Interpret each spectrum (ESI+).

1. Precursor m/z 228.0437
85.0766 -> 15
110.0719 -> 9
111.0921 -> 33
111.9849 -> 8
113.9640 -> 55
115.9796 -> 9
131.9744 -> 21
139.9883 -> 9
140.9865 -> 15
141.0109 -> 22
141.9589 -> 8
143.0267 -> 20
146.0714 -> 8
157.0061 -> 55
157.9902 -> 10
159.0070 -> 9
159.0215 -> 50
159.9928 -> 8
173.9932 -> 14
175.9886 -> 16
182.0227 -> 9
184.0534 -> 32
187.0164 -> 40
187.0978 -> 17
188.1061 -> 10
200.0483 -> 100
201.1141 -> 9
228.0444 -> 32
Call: Likely iron adduct ion: FeC7H17O3Na+. Estimated probability 0.82. RT 11.1 min.

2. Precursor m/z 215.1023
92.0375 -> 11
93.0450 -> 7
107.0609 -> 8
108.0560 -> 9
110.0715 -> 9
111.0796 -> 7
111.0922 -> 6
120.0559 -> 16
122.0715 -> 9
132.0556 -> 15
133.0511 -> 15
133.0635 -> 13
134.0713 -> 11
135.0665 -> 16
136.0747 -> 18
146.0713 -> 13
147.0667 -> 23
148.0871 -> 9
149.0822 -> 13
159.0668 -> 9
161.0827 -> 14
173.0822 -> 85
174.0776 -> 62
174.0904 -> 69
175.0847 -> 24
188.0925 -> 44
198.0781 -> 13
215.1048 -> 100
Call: Neutral losses: HCN to 188.0925. Small ions: 148.0871 C8H10N3+, 146.0713 C8H8N3+, 132.0556 C7H6N3+, 111.0922 C6H11N2+, 107.0609 C6H7N2+, 93.0450 C5H5N2+. RT 11.2 min.

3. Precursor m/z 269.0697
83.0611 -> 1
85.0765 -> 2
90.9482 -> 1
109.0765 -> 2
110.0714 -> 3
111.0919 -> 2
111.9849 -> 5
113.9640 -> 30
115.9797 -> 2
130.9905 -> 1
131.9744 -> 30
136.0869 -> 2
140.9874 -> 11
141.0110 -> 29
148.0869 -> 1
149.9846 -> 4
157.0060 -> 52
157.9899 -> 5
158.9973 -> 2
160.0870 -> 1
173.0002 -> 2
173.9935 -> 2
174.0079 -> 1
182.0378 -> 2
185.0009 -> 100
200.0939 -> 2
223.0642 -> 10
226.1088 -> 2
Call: Likely iron adduct ion: FeC9H17N4O2+. Estimated probability 0.64. RT 11.2 min.

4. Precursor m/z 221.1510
85.0766 -> 16 <C4H9N2+>
95.0610 -> 6 <C5H7N2+>
97.0765 -> 11 <C5H9N2+>
98.0717 -> 5 <C4H8N3+>
110.0716 -> 26 <C5H8N3+>
111.0919 -> 19 <C6H11N2+>
112.0873 -> 100 <C5H10N3+>
113.9641 -> 5
121.0762 -> 6 <C7H9N2+>
122.0716 -> 7
136.0869 -> 13
137.0820 -> 12 <C6H9N4+ (C4H8N2 lost)>
137.1073 -> 6 <C8H13N2+ (C2H4N4 lost)>
138.1025 -> 40 <C7H12N3+ (C3H5N3 lost)>
139.0981 -> 5 <C6H11N4+ (C4H6N2 lost)>
153.1136 -> 6 <C7H13N4+ (C3H4N2 lost)>
155.0107 -> 7
157.0058 -> 5
162.1026 -> 12 <C9H12N3+ (CH5N3 lost)>
163.0979 -> 14 <C8H11N4+ (C2H6N2 lost)>
175.0980 -> 6 <C9H11N4+ (CH6N2 lost)>
177.1137 -> 5
178.1094 -> 7 <C8H12N5+ (C2H5N lost)>
178.1344 -> 6
179.1290 -> 17 <C9H15N4+ (CH2N2 lost)>
180.1235 -> 8
204.1247 -> 15 <C10H14N5+ (NH3 lost)>
221.1517 -> 48 <C10H17N6+ precursor>
Call: Likely formula C10H16N6 ([M+H]+, ion C10H17N6+). Estimated probability 0.84. RT 11.4 min.

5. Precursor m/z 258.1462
84.0561 -> 7 <C3H6N3+>
95.0610 -> 9 <C5H7N2+>
98.0720 -> 7 <C4H8N3+>
109.0765 -> 7 <C6H9N2+>
110.0717 -> 37 <C5H8N3+>
111.0795 -> 12
112.0872 -> 12 <C5H10N3+>
122.0714 -> 7
133.0761 -> 8 <C8H9N2+>
134.0714 -> 10
137.0823 -> 6 <C6H9N4+>
149.0825 -> 18 <C7H9N4+>
151.0977 -> 7 <C7H11N4+>
174.0781 -> 7 <C8H8N5+ (C4H8N2 lost)>
175.0981 -> 33 <C9H11N4+ (C3H5N3 lost)>
176.0932 -> 13 <C8H10N5+ (C4H6N2 lost)>
177.1007 -> 7
177.1136 -> 7
189.1140 -> 6 <C10H13N4+ (C2H3N3 lost)>
190.1086 -> 14 <C9H12N5+ (C3H4N2 lost)>
199.0978 -> 7 <C11H11N4+ (CH5N3 lost)>
200.0936 -> 9 <C10H10N5+ (C2H6N2 lost)>
215.1047 -> 7 <C10H11N6+ (C2H5N lost)>
216.1245 -> 24 <C11H14N5+ (CH2N2 lost)>
217.1197 -> 42 <C10H13N6+ (C2H3N lost)>
218.1284 -> 10 <C10H14N6+•>
241.1203 -> 11 <C12H13N6+ (NH3 lost)>
258.1465 -> 100 <C12H16N7+ precursor>
Call: Ion formula probably C12H16N7+. Another ion of the same compound would help confirm this. Estimated probability 0.76. RT 11.5 min.

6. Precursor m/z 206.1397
85.0766 -> 9 <C4H9N2+>
95.0609 -> 17 <C5H7N2+>
97.0764 -> 28 <C5H9N2+>
98.0719 -> 12 <C4H8N3+>
109.0764 -> 19 <C6H9N2+ (C4H7N3 lost)>
110.0717 -> 31 <C5H8N3+ (C5H8N2 lost)>
111.0792 -> 8
111.0919 -> 15 <C6H11N2+ (C4H5N3 lost)>
112.0873 -> 37 <C5H10N3+ (C5H6N2 lost)>
121.0764 -> 11 <C7H9N2+ (C3H7N3 lost)>
122.0714 -> 24
123.0918 -> 25 <C7H11N2+ (C3H5N3 lost)>
124.0871 -> 29
126.1027 -> 10 <C6H12N3+ (C4H4N2 lost)>
136.0869 -> 13
137.0822 -> 16 <C6H9N4+ (C4H7N lost)>
138.1026 -> 15 <C7H12N3+ (C3H4N2 lost)>
148.0869 -> 43 <C8H10N3+ (C2H6N2 lost)>
149.0822 -> 11 <C7H9N4+ (C3H7N lost)>
150.1024 -> 8 <C8H12N3+ (C2H4N2 lost)>
151.0979 -> 9 <C7H11N4+ (C3H5N lost)>
163.0976 -> 32 <C8H11N4+ (C2H5N lost)>
164.0930 -> 32 <C7H10N5+ (C3H6 lost)>
164.1179 -> 20 <C9H14N3+ (CH2N2 lost)>
165.1133 -> 34 <C8H13N4+ (C2H3N lost)>
177.1140 -> 10
189.1135 -> 56 <C10H13N4+ (NH3 lost)>
206.1401 -> 100 <C10H16N5+ precursor>
Call: Ion formula C10H16N5+; adduct and structure open. This scan alone may not settle the call. Estimated probability 0.93. RT 11.8 min.

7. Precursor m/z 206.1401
85.0767 -> 10 <C4H9N2+>
95.0608 -> 19 <C5H7N2+>
97.0765 -> 25 <C5H9N2+>
98.0717 -> 14 <C4H8N3+>
109.0763 -> 18 <C6H9N2+ (C4H7N3 lost)>
110.0717 -> 35 <C5H8N3+ (C5H8N2 lost)>
111.0798 -> 10
111.0919 -> 20 <C6H11N2+ (C4H5N3 lost)>
112.0872 -> 39 <C5H10N3+ (C5H6N2 lost)>
121.0761 -> 12 <C7H9N2+ (C3H7N3 lost)>
122.0716 -> 26
123.0666 -> 9 <C5H7N4+ (C5H9N lost)>
123.0918 -> 33 <C7H11N2+ (C3H5N3 lost)>
124.0872 -> 35
136.0871 -> 17
137.0821 -> 12 <C6H9N4+ (C4H7N lost)>
138.1023 -> 18 <C7H12N3+ (C3H4N2 lost)>
148.0868 -> 51 <C8H10N3+ (C2H6N2 lost)>
149.0819 -> 10 <C7H9N4+ (C3H7N lost)>
150.1023 -> 9 <C8H12N3+ (C2H4N2 lost)>
151.0980 -> 13 <C7H11N4+ (C3H5N lost)>
163.0977 -> 40 <C8H11N4+ (C2H5N lost)>
164.0929 -> 34 <C7H10N5+ (C3H6 lost)>
164.1178 -> 19 <C9H14N3+ (CH2N2 lost)>
165.1134 -> 40 <C8H13N4+ (C2H3N lost)>
166.1215 -> 10 <C8H14N4+•>
189.1132 -> 57 <C10H13N4+ (NH3 lost)>
206.1400 -> 100 <C10H16N5+ precursor>
Call: Ion formula C10H16N5+; adduct and structure open. This scan alone may not settle the call. Estimated probability 0.95. RT 12.1 min.

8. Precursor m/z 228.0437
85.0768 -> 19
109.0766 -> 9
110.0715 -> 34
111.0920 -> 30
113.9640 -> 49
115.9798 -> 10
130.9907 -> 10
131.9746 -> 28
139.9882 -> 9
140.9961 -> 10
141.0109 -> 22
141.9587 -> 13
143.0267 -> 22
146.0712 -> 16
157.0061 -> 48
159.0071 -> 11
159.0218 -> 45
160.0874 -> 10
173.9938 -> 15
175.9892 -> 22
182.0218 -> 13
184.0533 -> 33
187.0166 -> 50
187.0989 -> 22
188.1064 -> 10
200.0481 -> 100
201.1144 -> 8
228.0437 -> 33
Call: Likely iron adduct ion: FeC7H17O3Na+. Estimated probability 0.82. RT 12.2 min.

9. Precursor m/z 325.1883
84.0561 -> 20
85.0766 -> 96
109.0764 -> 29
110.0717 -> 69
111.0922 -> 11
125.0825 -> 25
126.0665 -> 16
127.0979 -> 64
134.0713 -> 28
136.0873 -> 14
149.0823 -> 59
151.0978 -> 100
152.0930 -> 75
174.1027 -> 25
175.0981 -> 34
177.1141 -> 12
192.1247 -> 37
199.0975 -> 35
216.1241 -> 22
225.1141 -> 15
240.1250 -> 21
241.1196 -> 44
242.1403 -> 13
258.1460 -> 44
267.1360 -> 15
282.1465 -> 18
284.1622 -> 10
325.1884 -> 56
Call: Small ions: 174.1027 C10H12N3+, 127.0979 C5H11N4+, 111.0922 C6H11N2+, 109.0764 C6H9N2+, 85.0766 C4H9N2+. Candidate ion formulas, none certain: C15H25N4O4+ (100% of fragment height). RT 12.4 min.

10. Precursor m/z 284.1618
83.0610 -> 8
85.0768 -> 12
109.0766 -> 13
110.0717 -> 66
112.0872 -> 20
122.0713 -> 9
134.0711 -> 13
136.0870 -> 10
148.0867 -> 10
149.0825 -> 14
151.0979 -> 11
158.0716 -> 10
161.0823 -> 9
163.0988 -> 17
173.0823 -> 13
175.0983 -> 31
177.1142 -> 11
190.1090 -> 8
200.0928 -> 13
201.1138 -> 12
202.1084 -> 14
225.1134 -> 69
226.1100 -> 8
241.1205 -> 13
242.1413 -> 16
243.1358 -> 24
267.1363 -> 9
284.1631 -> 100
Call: Neutral losses: NH3 to 267.1363. Small ions: 148.0867 C8H10N3+, 109.0766 C6H9N2+, 85.0768 C4H9N2+, 83.0610 C4H7N2+. RT 12.4 min.

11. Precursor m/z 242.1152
81.0454 -> 9 <C4H5N2+>
84.0563 -> 14 <C3H6N3+>
85.0515 -> 67
110.0720 -> 18 <C5H8N3+>
111.0796 -> 25
112.0876 -> 7
120.0561 -> 8 <C6H6N3+>
133.0764 -> 11 <C8H9N2+>
134.0712 -> 13
135.0667 -> 15 <C6H7N4+>
136.0748 -> 11 <C6H8N4+•>
148.0881 -> 7 <C8H10N3+ (C3H2N4 lost)>
158.0712 -> 100 <C9H8N3+ (C2H4N4 lost)>
159.0666 -> 30 <C8H7N4+ (C3H5N3 lost)>
160.0619 -> 9 <C7H6N5+ (C4H6N2 lost)>
160.0744 -> 18
160.0871 -> 8 <C9H10N3+ (C2H2N4 lost)>
161.0815 -> 11
173.0821 -> 15 <C9H9N4+ (C2H3N3 lost)>
174.0781 -> 23 <C8H8N5+ (C3H4N2 lost)>
175.0981 -> 9 <C9H11N4+ (C2HN3 lost)>
200.0928 -> 27 <C10H10N5+ (CH2N2 lost)>
201.0858 -> 26
201.1155 -> 12
202.0970 -> 20 <C9H10N6+•>
215.1050 -> 13 <C10H11N6+ (HCN lost)>
215.1295 -> 9
242.1160 -> 55 <C11H12N7+ precursor>
Call: Ion formula probably C11H12N7+. Estimated probability 0.64. RT 12.5 min.

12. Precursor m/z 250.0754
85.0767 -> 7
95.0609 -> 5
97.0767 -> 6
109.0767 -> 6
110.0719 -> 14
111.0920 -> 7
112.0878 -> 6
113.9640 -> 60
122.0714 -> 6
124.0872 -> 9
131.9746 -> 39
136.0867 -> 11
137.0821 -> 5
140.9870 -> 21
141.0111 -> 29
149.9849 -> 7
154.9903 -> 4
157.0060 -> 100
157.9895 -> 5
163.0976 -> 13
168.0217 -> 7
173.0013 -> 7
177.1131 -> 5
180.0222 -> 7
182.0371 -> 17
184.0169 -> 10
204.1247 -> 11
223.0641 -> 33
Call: Likely iron adduct ion: FeC9H19N2ONa+. Estimated probability 0.76. RT 12.5 min.

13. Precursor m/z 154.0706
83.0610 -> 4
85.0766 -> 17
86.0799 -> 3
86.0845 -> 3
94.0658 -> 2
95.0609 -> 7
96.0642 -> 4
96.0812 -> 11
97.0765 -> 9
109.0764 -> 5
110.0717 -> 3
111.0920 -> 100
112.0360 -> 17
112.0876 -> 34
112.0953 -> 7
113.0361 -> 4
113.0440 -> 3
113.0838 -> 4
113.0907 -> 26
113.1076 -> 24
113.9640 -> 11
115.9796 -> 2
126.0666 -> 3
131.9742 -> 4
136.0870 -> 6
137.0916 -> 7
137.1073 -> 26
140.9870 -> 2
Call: Small ions: 96.0812 C6H10N+, 85.0766 C4H9N2+. RT 12.6 min.

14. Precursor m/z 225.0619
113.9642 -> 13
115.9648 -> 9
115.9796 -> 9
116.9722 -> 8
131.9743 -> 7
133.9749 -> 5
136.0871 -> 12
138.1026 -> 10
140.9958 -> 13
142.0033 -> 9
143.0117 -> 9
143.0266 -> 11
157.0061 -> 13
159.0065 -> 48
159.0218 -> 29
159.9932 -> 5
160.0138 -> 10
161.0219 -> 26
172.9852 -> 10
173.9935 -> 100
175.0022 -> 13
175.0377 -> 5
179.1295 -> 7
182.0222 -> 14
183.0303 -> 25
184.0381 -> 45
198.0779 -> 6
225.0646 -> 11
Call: Unassigned. RT 12.7 min.

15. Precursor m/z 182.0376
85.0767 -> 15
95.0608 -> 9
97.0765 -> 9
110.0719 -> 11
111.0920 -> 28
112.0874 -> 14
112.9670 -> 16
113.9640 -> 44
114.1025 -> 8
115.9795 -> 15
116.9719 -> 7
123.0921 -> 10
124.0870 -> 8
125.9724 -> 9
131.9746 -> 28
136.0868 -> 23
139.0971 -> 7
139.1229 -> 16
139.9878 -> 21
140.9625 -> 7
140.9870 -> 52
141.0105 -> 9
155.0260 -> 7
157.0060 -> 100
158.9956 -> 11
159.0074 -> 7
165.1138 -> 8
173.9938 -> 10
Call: Likely iron adduct ion: FeC6H15ONa+. Estimated probability 0.90. RT 12.9 min.

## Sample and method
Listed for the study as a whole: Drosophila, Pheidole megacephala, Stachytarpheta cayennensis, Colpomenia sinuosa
Acquired on: Q Exactive
Sample: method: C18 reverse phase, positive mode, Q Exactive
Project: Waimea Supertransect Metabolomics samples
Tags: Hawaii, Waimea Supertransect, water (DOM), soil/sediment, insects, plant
